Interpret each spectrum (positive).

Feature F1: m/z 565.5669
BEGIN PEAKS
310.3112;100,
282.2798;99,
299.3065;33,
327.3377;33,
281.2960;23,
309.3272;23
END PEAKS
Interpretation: Fragment formulas: 327.3377 C20H43N2O+, 310.3112 C20H40NO+, 299.3065 C18H39N2O+, 282.2798 C18H36NO+. [M+H]+ of C36H72N2O2; probably N-[2-(hexadecanoylamino)ethyl]octadecanamide, CCCCCCCCCCCCCCCCCC(=O)NCCNC(=O)CCCCCCCCCCCCCCC or a near isomer. Class: Fatty Acyls. RT = 22.8 min.
Chance of each structure for C36H72N2O2 [M+H]+: N-[2-(hexadecanoylamino)ethyl]octadecanamide, CCCCCCCCCCCCCCCCCC(=O)NCCNC(=O)CCCCCCCCCCCCCCC (73%) | something else (27%)

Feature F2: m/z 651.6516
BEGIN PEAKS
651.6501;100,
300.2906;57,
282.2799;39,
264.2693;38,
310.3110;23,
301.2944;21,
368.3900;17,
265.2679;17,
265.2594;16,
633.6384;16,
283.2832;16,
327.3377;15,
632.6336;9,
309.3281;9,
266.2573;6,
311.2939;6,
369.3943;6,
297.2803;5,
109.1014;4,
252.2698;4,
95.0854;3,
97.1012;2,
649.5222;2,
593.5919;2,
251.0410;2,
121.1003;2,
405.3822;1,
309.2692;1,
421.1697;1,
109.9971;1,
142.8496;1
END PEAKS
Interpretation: Likely inorganic or metal-containing ion. This scan alone may not settle the call. RT = 23.9 min

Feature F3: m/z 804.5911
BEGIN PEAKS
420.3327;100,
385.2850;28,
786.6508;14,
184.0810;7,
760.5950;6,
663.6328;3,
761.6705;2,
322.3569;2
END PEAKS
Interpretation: Ion formula C47H83NO7P+; adduct and structure open. This scan alone may not settle the call. RT = 22.8 min

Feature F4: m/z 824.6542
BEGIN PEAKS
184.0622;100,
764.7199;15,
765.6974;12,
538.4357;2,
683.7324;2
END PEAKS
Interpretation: Tentative composition C48H91NO7P+. This scan alone may not settle the call. RT = 23.0 min

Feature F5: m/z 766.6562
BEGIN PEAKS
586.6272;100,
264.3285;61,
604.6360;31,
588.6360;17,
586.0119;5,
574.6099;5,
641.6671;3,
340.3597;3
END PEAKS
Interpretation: Ion formula C46H88NO7+; adduct and structure open. This scan alone may not settle the call. RT = 23.5 min

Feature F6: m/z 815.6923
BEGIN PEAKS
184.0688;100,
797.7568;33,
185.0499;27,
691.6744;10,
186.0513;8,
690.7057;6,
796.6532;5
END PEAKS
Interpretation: Tentative composition C47H94N2O6P+. The selected precursor is its M+2 isotope peak. RT = 23.0 min

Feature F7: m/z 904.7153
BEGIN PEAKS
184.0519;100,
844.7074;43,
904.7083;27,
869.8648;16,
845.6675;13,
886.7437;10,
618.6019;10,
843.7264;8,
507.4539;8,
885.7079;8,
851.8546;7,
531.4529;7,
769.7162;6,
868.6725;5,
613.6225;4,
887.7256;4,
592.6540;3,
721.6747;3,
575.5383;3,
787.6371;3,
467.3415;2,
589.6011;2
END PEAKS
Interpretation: Tentatively the lipid PC O-46:6 (C54H98NO7P, [M+H]+). This scan alone may not settle the call. RT = 24.0 min

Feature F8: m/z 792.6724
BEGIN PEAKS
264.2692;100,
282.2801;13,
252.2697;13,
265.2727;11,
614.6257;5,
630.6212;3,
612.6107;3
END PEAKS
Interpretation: Assigned ions: 282.2801 C18H36NO+, 264.2692 C18H34N+, 252.2697 C17H34N+. Likely the lipid HexCer 42:2;O2 (C48H91NO8, [M+H-H2O]+). RT = 23.5 min

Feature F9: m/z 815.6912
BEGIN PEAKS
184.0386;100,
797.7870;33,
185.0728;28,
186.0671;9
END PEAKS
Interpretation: Tentative composition C47H94N2O6P+. The selected precursor is its M+2 isotope peak. RT = 23.1 min

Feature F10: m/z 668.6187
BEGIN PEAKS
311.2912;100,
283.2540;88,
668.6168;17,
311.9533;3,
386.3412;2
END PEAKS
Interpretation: Tentative composition C41H82NO5+. Some main peaks are unassigned, so the spectrum may be mixed. RT = 23.4 min

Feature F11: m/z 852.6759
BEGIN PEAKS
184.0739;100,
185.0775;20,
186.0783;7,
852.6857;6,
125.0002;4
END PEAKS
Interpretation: Likely the lipid PC O-42:5 (C50H92NO7P, [M+H]+). The selected precursor is its M+2 isotope peak. RT = 22.9 min

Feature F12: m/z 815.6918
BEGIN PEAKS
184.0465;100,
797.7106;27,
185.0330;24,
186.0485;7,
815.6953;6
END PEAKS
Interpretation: Tentative composition C47H94N2O6P+. The selected precursor is its M+2 isotope peak. RT = 23.4 min

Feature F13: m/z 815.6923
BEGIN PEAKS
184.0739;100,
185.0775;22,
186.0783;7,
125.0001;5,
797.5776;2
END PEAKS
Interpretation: Likely the lipid SM 42:2;O2 (C47H93N2O6P, [M+H]+). The selected precursor is its M+2 isotope peak. RT = 23.0 min

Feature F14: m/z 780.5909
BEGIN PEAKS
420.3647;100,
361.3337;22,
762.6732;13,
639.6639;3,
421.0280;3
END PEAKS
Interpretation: Likely formula C45H82NO7P ([M+H]+, ion C45H83NO7P+). Class: Glycerophospholipids. RT = 23.0 min

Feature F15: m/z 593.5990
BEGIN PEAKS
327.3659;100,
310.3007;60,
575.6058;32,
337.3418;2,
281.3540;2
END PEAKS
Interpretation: Ion formula C38H77N2O2+; adduct and structure open. This scan alone may not settle the call. Some main peaks are unassigned, so the spectrum may be mixed. RT = 23.9 min

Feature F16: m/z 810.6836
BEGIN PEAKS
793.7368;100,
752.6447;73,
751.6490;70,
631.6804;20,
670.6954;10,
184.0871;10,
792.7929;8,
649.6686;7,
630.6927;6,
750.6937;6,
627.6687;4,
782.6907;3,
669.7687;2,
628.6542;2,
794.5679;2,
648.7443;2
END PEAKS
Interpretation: Ion formula C48H92NO8+; adduct and structure open. Class: Sphingolipids. This scan alone may not settle the call. RT = 23.5 min

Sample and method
Organism: Homo sapiens
Instrument: LTQ Velos ETD
Study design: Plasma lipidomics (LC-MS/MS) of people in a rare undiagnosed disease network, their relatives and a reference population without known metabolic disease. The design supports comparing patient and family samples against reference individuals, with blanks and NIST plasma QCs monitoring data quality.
Material: blood plasma
Method: LC-MS/MS lipidomics positive mode
Clinical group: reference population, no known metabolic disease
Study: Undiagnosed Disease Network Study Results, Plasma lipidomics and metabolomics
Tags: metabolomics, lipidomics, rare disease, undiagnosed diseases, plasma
